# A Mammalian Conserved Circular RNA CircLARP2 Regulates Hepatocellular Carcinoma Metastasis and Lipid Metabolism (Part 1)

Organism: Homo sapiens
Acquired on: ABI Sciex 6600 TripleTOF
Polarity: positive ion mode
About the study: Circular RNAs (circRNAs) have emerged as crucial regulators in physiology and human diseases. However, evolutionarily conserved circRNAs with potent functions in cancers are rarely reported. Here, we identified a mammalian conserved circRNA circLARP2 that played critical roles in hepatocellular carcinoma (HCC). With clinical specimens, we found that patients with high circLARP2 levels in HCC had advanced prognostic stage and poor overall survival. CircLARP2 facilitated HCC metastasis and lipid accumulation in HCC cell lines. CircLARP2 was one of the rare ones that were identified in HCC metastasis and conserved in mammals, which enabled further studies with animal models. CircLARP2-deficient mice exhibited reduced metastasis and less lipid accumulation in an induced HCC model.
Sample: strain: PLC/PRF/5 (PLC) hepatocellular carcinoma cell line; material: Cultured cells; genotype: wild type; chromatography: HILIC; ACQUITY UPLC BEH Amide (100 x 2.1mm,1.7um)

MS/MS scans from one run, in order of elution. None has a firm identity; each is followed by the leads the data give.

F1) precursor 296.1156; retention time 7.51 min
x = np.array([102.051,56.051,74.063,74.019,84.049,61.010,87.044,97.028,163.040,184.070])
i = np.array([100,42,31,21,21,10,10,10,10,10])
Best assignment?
Fragments with one fitting formula: 87.044 C4H7O2+, 56.051 C3H6N+.

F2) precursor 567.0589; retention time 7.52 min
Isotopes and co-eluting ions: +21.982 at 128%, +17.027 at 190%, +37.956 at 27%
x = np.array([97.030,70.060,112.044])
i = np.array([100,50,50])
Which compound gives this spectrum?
[M+H]+ of C15H24N2O17P2; a weak lead is Uridine diphosphate glucose, O=c1nc(O)ccn1C1OC(COP(=O)(O)OP(=O)(O)OC2OC(CO)C(O)C(O)C2O)C(O)C1O or something close to it. Likely class: Pyrimidine nucleotides. This scan alone may not settle the call.
Peaks:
  97.030 C5H5O2+
Possible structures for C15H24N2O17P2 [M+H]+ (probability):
  Uridine diphosphate glucose, O=c1nc(O)ccn1C1OC(COP(=O)(O)OP(=O)(O)OC2OC(CO)C(O)C(O)C2O)C(O)C1O, p=0.53
  O=c1ccn(C2OC(COP(=O)(O)OP(=O)(O)OC3OC(C(O)CO)C(O)C3O)C(O)C2O)c(=O)[nH]1, p=0.06
  O=c1ccn(C2OC(COP(=O)(O)OP(=O)(O)OC3C(O)C(O)C(O)C(O)C3O)C(O)C2O)c(=O)[nH]1, p=0.03
  not listed, p=0.38

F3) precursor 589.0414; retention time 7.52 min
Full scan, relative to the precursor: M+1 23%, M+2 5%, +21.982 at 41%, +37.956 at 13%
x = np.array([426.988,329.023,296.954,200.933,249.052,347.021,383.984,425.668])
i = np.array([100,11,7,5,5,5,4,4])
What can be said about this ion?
The ion is C15H24N2NaO17P2+. This scan alone may not settle the call.
